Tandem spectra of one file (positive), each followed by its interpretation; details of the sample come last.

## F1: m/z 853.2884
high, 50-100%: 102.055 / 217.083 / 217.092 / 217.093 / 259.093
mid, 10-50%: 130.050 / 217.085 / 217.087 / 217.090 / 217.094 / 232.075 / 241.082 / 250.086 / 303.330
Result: Small ions: 130.050 C5H8NO3+, 102.055 C4H8NO2+. No confident formula. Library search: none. Retention time: 232 s.

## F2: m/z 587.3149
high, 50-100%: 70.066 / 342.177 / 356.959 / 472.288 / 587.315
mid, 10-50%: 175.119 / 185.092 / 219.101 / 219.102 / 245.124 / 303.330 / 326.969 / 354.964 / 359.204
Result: Small ions: 70.066 C4H8N+. No confident formula. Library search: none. Retention time: 232 s.

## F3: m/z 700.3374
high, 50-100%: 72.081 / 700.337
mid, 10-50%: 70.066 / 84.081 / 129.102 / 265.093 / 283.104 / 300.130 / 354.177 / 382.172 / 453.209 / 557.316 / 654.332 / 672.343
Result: Small ions: 84.081 C5H10N+, 72.081 C4H10N+, 70.066 C4H8N+. No confident formula. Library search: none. Retention time: 235 s.

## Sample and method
Species: Vipera
MS platform: Q Exactive HF
Preparation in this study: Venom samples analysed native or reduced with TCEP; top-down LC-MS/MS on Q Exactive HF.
Treatment: reduced with TCEP
Material: venom
Project: Top-down venomics of 12 turkish viper species
Tags: Venom, Top-down proteomics, Top-down venomics
